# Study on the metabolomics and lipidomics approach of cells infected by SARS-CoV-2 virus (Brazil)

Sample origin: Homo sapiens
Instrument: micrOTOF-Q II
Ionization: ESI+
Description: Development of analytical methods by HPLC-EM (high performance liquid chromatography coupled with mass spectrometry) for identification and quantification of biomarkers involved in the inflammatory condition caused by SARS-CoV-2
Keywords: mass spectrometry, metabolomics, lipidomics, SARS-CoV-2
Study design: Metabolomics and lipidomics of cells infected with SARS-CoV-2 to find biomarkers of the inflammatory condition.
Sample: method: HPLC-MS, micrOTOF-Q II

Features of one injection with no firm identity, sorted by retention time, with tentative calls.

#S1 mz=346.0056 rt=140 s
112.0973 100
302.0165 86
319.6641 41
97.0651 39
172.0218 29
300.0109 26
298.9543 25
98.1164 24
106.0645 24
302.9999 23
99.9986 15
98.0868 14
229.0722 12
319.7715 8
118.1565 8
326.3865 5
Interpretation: Neutral losses: HNCO to 302.9999, CO2 to 302.0165. Low-mass fragments fit 106.0645 C7H8N+, 97.0651 C6H9O+. No confident formula. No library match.

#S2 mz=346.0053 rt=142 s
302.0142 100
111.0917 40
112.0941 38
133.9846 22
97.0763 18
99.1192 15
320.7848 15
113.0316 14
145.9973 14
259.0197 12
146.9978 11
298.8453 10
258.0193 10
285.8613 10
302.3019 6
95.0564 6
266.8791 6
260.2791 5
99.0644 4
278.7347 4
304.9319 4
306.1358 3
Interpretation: Low-mass fragments fit 111.0917 C6H11N2+, 97.0763 C5H9N2+. No confident formula. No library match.

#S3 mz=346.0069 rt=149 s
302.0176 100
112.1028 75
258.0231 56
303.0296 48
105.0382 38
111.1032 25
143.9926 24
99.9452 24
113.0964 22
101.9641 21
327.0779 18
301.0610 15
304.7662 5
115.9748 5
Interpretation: Neutral losses: CO2 to 302.0176. Low-mass fragments fit 113.0964 C7H13O+. No confident formula. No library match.

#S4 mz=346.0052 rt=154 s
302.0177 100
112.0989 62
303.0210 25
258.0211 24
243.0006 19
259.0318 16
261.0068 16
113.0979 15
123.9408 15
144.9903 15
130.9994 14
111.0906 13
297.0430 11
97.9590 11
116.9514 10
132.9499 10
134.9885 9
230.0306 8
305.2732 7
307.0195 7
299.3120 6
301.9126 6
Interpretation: Neutral losses: CO2 to 302.0177. Low-mass fragments fit 111.0906 C6H11N2+. No confident formula. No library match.

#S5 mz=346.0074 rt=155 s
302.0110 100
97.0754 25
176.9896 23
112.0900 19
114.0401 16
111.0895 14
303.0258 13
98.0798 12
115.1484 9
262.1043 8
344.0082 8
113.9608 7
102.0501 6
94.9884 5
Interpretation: Low-mass fragments fit 115.1484 C8H19+, 97.0754 C5H9N2+. No confident formula. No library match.

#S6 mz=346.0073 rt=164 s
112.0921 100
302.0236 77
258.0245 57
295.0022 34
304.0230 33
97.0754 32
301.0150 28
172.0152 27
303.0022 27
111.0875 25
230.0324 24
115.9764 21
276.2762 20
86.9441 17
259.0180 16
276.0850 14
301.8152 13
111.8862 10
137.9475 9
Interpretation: Neutral losses: HNCO to 303.0022. Low-mass fragments fit 97.0754 C5H9N2+. No confident formula. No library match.

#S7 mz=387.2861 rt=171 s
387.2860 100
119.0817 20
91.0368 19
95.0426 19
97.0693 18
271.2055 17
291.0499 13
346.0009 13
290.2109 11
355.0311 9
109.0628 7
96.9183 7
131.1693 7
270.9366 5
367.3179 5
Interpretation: Best ion formula, uncertain: C25H39O3+. This scan alone may not settle the call.

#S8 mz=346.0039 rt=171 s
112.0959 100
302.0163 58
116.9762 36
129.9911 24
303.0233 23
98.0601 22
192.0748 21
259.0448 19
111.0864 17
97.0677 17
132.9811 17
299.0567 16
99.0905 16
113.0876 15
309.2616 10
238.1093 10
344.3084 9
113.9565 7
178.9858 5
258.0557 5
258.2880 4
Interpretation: Neutral losses: CO2 to 302.0163. Low-mass fragments fit 99.0905 C5H11N2+. No confident formula. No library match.

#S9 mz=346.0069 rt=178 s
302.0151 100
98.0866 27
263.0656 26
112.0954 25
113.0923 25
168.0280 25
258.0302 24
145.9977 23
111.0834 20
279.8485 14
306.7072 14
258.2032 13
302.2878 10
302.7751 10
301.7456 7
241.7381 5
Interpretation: Ranked ion formulas (unconfirmed): C13H10NNaO7P+, score 0.13. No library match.

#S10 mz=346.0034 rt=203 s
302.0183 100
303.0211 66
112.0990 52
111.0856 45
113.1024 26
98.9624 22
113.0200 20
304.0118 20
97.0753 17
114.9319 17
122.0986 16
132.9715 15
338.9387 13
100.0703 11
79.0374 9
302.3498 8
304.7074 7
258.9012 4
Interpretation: Low-mass fragments fit 97.0753 C5H9N2+, 79.0374 C2H7O3+. No confident formula. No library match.

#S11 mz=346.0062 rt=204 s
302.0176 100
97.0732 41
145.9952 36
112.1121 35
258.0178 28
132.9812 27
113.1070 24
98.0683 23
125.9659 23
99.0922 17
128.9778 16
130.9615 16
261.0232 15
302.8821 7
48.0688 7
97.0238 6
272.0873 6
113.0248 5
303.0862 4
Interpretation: Neutral losses: CO2 to 302.0176. Low-mass fragments fit 113.1070 C6H13N2+, 112.1121 C7H14N+, 99.0922 C5H11N2+. No confident formula. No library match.

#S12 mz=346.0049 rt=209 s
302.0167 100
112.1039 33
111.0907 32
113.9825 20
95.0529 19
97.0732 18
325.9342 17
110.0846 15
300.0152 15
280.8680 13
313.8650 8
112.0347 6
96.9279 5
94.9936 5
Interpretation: Neutral losses: CO2 to 302.0167. Low-mass fragments fit 111.0907 C6H11N2+. No confident formula. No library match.

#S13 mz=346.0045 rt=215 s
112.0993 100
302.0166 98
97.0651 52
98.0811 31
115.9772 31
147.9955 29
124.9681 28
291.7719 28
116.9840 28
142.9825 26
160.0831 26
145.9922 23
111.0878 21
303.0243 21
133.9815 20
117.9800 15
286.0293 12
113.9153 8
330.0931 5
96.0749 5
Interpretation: Neutral losses: CO2 to 302.0166. Low-mass fragments fit 97.0651 C6H9O+. Ranked ion formulas (unconfirmed): C12H13ClN3O3S2+, score 0.10. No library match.

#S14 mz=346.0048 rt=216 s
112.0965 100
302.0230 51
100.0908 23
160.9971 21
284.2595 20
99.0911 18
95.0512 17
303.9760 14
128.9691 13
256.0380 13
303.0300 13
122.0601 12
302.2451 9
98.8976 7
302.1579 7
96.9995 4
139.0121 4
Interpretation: Low-mass fragments fit 122.0601 C7H8NO+, 99.0911 C5H11N2+. No confident formula. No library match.

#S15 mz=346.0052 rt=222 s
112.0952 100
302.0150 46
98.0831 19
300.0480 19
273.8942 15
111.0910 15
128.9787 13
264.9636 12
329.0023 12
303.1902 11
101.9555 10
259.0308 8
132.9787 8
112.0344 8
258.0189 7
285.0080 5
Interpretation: Neutral losses: CO2 to 302.0150. Low-mass fragments fit 111.0910 C6H11N2+. No confident formula. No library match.

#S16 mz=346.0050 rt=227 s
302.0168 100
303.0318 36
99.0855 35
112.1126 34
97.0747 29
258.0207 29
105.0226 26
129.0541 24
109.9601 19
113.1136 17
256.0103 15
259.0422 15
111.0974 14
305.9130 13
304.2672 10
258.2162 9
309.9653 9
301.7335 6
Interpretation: Neutral losses: CO2 to 302.0168. Low-mass fragments fit 112.1126 C7H14N+. No confident formula. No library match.

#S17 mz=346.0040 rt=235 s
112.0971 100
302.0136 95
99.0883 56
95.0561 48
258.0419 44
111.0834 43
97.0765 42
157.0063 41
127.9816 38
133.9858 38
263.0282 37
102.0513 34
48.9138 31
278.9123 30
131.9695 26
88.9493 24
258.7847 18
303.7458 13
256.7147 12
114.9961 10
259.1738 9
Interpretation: Neutral losses: CO2 to 302.0136. Low-mass fragments fit 97.0765 C5H9N2+. No confident formula. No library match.

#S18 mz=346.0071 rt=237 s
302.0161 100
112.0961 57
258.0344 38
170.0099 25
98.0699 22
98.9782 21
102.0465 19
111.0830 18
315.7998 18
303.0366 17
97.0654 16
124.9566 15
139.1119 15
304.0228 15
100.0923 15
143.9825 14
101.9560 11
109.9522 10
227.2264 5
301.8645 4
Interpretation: Low-mass fragments fit 139.1119 C9H15O+, 97.0654 C6H9O+. No confident formula. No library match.

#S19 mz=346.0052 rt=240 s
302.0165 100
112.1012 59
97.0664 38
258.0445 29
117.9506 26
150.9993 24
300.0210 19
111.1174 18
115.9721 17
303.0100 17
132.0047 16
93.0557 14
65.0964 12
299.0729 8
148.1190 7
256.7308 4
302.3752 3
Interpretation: Neutral losses: CO2 to 302.0165. Low-mass fragments fit 111.1174 C8H15+. No confident formula. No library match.

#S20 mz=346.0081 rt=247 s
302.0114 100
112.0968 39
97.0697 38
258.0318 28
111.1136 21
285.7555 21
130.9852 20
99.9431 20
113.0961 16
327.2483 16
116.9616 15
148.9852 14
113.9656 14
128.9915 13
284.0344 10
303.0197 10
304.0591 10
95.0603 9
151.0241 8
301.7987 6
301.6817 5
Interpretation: Low-mass fragments fit 113.0961 C7H13O+, 95.0603 C5H7N2+. No confident formula. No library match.

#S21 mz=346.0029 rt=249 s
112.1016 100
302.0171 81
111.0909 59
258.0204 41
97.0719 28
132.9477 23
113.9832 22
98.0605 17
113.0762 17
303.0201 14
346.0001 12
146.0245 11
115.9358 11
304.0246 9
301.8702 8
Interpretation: Low-mass fragments fit 111.0909 C6H11N2+, 98.0605 C5H8NO+. No confident formula. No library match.

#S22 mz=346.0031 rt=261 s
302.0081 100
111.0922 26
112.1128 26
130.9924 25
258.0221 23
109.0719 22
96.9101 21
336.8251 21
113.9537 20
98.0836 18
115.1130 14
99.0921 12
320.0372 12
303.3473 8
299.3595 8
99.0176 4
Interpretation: Low-mass fragments fit 111.0922 C6H11N2+, 99.0921 C5H11N2+. No confident formula. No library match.
